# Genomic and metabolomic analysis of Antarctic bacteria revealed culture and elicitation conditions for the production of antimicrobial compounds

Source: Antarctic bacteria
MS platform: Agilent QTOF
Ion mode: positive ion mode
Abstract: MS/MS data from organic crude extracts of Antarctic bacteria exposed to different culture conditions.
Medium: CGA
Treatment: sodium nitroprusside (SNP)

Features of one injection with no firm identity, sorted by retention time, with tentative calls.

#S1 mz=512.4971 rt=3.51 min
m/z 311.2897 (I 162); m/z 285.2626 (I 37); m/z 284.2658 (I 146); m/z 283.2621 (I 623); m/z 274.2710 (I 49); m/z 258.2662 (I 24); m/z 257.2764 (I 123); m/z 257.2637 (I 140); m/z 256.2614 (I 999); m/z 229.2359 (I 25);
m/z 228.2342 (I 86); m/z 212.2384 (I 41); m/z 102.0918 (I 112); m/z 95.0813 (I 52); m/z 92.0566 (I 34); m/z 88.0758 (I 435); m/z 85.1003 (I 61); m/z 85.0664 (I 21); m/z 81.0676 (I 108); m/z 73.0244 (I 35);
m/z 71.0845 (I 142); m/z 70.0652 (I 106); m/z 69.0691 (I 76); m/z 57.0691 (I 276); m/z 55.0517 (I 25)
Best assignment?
Tentative composition C32H66NO3+. This scan alone may not settle the call.
Peak formulas, by exact mass: m/z 57.0691 C4H9+; m/z 69.0691 C5H9+; m/z 70.0652 C4H8N+; m/z 71.0845 C5H11+; m/z 85.1003 C6H13+; m/z 88.0758 C4H10NO+; m/z 102.0918 C5H12NO+; m/z 212.2384 C14H30N+; m/z 256.2614 C16H34NO+; m/z 274.2710 C16H36NO2+; m/z 283.2621 C18H35O2+

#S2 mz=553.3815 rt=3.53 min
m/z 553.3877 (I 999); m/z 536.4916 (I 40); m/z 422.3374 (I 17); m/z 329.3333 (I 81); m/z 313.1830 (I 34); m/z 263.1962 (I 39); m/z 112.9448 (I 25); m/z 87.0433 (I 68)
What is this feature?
Tentative composition C33H54NaO5+. This scan alone may not settle the call.

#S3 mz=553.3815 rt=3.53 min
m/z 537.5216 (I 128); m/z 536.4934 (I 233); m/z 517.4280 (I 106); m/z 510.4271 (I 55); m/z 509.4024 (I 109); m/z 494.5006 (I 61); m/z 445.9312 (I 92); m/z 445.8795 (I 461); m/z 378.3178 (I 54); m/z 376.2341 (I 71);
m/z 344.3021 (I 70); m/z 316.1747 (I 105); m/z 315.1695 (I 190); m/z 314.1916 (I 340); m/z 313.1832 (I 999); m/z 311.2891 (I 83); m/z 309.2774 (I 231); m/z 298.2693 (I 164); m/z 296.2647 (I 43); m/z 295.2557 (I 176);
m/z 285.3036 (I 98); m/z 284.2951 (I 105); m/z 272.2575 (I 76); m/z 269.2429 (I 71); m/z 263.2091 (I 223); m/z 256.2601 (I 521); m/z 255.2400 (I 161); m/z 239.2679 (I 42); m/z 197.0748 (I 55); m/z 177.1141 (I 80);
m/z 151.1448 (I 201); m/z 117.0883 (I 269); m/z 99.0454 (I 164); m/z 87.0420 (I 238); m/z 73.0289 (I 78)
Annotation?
Tentative composition C33H54NaO5+. This scan alone may not settle the call. Some main peaks are unassigned, so the spectrum may be mixed.

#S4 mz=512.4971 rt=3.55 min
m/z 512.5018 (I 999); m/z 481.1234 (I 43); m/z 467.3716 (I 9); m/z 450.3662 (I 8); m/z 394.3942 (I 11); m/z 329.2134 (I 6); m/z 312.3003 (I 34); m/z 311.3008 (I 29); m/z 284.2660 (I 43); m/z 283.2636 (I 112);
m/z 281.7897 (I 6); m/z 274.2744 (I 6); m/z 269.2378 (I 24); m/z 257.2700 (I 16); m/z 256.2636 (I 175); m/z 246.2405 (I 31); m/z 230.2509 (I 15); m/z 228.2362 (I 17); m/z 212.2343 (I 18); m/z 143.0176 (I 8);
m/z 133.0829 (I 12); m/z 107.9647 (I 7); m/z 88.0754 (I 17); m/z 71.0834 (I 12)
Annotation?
Tentative composition C32H66NO3+. This scan alone may not settle the call.
Peak formulas, by exact mass: m/z 88.0754 C4H10NO+; m/z 246.2405 C14H32NO2+; m/z 256.2636 C16H34NO+; m/z 283.2636 C18H35O2+; m/z 512.5018 C32H66NO3+ precursor

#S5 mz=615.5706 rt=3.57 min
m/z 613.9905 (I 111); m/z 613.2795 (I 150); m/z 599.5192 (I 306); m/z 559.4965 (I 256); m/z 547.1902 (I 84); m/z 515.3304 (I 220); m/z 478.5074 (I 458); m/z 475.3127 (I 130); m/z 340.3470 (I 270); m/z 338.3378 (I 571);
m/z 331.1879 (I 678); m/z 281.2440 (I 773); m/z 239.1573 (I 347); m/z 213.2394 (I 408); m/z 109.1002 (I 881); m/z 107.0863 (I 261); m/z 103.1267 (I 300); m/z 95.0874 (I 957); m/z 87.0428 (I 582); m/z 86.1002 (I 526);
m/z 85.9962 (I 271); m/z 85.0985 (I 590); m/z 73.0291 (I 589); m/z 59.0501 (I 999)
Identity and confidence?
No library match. No formula scored well. Fragments with one fitting formula: 107.0863 C8H11+, 87.0428 C4H7O2+, 73.0291 C3H5O2+, 59.0501 C3H7O+.

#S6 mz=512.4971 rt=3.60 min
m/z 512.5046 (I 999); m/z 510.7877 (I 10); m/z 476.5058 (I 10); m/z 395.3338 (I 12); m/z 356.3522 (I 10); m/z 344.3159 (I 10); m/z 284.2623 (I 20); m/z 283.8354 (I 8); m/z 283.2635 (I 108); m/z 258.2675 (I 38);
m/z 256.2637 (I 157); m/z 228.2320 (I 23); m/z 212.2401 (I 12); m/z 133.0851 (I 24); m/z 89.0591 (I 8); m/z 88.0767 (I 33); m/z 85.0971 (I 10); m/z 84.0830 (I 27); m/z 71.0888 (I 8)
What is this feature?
Tentative composition C32H66NO3+. This scan alone may not settle the call.
Peak formulas, by exact mass: m/z 88.0767 C4H10NO+; m/z 228.2320 C14H30NO+; m/z 256.2637 C16H34NO+; m/z 283.2635 C18H35O2+; m/z 344.3159 C20H42NO3+; m/z 356.3522 C22H46NO2+; m/z 512.5046 C32H66NO3+ precursor

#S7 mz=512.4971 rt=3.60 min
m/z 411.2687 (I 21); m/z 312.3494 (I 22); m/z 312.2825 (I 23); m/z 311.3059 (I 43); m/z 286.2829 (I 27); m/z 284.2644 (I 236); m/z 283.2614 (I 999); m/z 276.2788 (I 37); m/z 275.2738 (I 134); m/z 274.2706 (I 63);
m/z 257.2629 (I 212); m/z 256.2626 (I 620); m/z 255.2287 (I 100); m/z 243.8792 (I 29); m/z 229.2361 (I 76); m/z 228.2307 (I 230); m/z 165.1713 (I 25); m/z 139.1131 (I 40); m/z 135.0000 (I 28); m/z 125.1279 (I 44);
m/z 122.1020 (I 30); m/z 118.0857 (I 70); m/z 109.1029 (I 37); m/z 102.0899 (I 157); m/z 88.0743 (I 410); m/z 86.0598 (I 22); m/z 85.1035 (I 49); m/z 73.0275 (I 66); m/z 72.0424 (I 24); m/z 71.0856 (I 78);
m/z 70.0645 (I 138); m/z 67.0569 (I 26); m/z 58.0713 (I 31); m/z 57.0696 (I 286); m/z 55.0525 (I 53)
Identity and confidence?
Tentative composition C32H66NO3+. This scan alone may not settle the call.
Peak formulas, by exact mass: m/z 55.0525 C4H7+; m/z 57.0696 C4H9+; m/z 70.0645 C4H8N+; m/z 71.0856 C5H11+; m/z 73.0275 C3H5O2+; m/z 88.0743 C4H10NO+; m/z 102.0899 C5H12NO+; m/z 118.0857 C5H12NO2+; m/z 228.2307 C14H30NO+; m/z 255.2287 C16H31O2+; m/z 256.2626 C16H34NO+; m/z 274.2706 C16H36NO2+; m/z 275.2738 C20H35+; m/z 283.2614 C18H35O2+

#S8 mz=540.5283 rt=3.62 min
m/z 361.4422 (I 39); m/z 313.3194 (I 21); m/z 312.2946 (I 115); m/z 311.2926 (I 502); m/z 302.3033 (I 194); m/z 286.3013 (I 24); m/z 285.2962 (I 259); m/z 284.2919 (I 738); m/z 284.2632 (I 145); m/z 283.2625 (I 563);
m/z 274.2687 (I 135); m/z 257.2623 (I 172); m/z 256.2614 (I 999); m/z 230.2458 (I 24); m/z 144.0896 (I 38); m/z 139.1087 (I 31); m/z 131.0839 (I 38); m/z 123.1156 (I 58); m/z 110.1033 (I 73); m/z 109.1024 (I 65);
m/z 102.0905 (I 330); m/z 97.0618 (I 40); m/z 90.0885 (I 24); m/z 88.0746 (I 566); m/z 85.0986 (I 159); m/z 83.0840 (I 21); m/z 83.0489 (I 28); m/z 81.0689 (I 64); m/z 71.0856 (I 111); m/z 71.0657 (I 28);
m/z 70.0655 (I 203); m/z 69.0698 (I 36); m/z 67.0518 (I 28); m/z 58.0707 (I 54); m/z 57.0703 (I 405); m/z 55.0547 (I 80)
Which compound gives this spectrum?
Tentative composition C34H70NO3+. This scan alone may not settle the call.
Peak formulas, by exact mass: m/z 55.0547 C4H7+; m/z 57.0703 C4H9+; m/z 70.0655 C4H8N+; m/z 71.0856 C5H11+; m/z 81.0689 C6H9+; m/z 88.0746 C4H10NO+; m/z 102.0905 C5H12NO+; m/z 109.1024 C8H13+; m/z 123.1156 C9H15+; m/z 256.2614 C16H34NO+; m/z 283.2625 C18H35O2+; m/z 284.2919 C18H38NO+; m/z 302.3033 C18H40NO2+; m/z 311.2926 C20H39O2+

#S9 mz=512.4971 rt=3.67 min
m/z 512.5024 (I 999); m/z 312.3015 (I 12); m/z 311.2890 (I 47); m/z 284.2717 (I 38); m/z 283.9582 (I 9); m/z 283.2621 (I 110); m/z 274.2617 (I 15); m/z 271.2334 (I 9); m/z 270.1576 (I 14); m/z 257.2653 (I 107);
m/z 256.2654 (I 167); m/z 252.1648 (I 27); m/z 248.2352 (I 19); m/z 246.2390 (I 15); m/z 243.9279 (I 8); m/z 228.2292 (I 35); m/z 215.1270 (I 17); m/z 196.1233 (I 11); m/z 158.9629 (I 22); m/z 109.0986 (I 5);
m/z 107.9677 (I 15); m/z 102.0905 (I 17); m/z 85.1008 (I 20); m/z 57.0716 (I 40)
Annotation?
Tentative composition C32H66NO3+. This scan alone may not settle the call.

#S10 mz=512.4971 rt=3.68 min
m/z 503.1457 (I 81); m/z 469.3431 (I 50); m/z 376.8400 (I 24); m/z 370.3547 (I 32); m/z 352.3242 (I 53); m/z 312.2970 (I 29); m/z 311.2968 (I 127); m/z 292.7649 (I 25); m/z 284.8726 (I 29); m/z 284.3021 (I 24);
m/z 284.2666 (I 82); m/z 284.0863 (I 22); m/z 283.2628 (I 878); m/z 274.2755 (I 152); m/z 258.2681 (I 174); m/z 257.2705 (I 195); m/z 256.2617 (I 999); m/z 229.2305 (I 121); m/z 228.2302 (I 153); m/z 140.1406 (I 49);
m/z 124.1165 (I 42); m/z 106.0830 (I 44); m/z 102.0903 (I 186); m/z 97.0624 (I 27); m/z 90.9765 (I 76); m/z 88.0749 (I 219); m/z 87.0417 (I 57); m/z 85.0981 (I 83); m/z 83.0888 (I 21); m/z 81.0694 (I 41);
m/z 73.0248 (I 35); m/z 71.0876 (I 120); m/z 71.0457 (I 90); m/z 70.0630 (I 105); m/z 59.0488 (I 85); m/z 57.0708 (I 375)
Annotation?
Tentative composition C32H66NO3+. This scan alone may not settle the call.
Peak formulas, by exact mass: m/z 57.0708 C4H9+; m/z 59.0488 C3H7O+; m/z 81.0694 C6H9+; m/z 88.0749 C4H10NO+; m/z 102.0903 C5H12NO+; m/z 228.2302 C14H30NO+; m/z 256.2617 C16H34NO+; m/z 274.2755 C16H36NO2+; m/z 283.2628 C18H35O2+

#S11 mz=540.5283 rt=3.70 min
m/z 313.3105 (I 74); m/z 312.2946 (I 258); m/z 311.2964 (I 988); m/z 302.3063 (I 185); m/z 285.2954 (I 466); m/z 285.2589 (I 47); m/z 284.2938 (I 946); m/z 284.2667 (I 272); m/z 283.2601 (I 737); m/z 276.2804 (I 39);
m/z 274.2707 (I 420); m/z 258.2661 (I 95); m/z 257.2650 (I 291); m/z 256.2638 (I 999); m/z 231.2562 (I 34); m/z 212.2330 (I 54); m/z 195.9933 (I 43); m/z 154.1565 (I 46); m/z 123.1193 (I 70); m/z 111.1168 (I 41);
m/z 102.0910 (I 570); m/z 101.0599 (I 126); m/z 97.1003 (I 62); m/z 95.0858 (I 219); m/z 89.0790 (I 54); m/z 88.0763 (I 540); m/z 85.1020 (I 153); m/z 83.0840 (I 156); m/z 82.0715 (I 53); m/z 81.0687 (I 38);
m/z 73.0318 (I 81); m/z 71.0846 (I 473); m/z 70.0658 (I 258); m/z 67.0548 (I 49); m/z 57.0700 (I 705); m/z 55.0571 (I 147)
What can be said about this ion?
Tentative composition C34H70NO3+. This scan alone may not settle the call.
Peak formulas, by exact mass: m/z 57.0700 C4H9+; m/z 67.0548 C5H7+; m/z 70.0658 C4H8N+; m/z 71.0846 C5H11+; m/z 83.0840 C6H11+; m/z 85.1020 C6H13+; m/z 88.0763 C4H10NO+; m/z 95.0858 C7H11+; m/z 97.1003 C7H13+; m/z 101.0599 C5H9O2+; m/z 102.0910 C5H12NO+; m/z 111.1168 C8H15+; m/z 256.2638 C16H34NO+; m/z 274.2707 C16H36NO2+; m/z 283.2601 C18H35O2+; m/z 284.2938 C18H38NO+; m/z 285.2589 C21H33+; m/z 302.3063 C18H40NO2+; m/z 311.2964 C20H39O2+; m/z 313.3105 C20H41O2+

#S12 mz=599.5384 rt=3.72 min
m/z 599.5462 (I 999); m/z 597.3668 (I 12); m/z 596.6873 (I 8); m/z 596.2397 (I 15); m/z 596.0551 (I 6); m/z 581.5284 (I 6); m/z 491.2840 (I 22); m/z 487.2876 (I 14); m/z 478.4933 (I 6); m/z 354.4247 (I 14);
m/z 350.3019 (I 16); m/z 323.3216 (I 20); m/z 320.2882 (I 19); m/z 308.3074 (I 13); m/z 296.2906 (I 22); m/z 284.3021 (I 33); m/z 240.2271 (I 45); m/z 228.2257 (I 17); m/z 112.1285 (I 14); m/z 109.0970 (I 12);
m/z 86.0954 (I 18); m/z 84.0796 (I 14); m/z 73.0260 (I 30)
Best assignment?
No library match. No formula scored well. Neutral losses: H2O to 581.5284. Fragments with one fitting formula: 86.0954 C5H12N+, 84.0796 C5H10N+. Often a marker: 86.0954 (leucine or isoleucine immonium), 84.0796 (lysine or pipecolate immonium); isomers are possible.

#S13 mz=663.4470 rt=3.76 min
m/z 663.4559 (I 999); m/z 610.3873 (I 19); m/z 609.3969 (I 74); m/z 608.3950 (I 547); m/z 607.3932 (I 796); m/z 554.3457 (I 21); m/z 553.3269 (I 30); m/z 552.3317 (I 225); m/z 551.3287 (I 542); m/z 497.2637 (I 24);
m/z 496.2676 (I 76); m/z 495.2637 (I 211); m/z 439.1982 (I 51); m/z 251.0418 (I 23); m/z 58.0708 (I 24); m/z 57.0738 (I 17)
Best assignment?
[M+H]+ of C42H63O4P, probably Tris(2,4-di-tert-butylphenyl)phosphate, CC(C)(C)c1ccc(OP(=O)(Oc2ccc(C(C)(C)C)cc2C(C)(C)C)Oc2ccc(C(C)(C)C)cc2C(C)(C)C)c(C(C)(C)C)c1.
Chance of each structure for C42H63O4P [M+H]+: 88% Tris(2,4-di-tert-butylphenyl)phosphate, CC(C)(C)c1ccc(OP(=O)(Oc2ccc(C(C)(C)C)cc2C(C)(C)C)Oc2ccc(C(C)(C)C)cc2C(C)(C)C)c(C(C)(C)C)c1; 12% not listed
Peak formulas, by exact mass: m/z 439.1982 C26H32O4P+; m/z 495.2637 C30H40O4P+; m/z 551.3287 C34H48O4P+; m/z 607.3932 C38H56O4P+; m/z 663.4559 C42H64O4P+ precursor

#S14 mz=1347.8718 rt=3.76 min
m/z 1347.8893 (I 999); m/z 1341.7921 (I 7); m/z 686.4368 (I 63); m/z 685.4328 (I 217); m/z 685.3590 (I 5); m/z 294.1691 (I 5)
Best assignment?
The ion is C84H126NaO8P2+. Another ion of the same compound would help confirm this.

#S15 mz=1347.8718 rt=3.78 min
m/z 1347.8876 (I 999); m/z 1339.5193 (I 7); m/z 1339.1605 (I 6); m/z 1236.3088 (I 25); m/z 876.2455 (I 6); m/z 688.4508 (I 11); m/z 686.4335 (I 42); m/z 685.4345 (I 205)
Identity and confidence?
The ion is C84H126NaO8P2+. Another ion of the same compound would help confirm this.

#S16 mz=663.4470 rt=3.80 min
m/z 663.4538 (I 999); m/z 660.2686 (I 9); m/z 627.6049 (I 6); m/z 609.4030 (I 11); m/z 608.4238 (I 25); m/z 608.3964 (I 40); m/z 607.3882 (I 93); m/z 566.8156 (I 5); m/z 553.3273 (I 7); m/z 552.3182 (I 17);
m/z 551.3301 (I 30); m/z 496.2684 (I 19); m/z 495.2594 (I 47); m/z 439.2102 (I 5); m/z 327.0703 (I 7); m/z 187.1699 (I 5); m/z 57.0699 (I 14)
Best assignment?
[M+H]+ of C42H63O4P, probably Tris(2,4-di-tert-butylphenyl)phosphate, CC(C)(C)c1ccc(OP(=O)(Oc2ccc(C(C)(C)C)cc2C(C)(C)C)Oc2ccc(C(C)(C)C)cc2C(C)(C)C)c(C(C)(C)C)c1. Class: Organic phosphoric acids and derivatives.
Chance of each structure for C42H63O4P [M+H]+: 85% Tris(2,4-di-tert-butylphenyl)phosphate, CC(C)(C)c1ccc(OP(=O)(Oc2ccc(C(C)(C)C)cc2C(C)(C)C)Oc2ccc(C(C)(C)C)cc2C(C)(C)C)c(C(C)(C)C)c1; 15% not listed
Peak formulas, by exact mass: m/z 57.0699 C4H9+; m/z 495.2594 C30H40O4P+; m/z 551.3301 C34H48O4P+; m/z 607.3882 C38H56O4P+; m/z 609.4030 C38H58O4P+; m/z 663.4538 C42H64O4P+ precursor
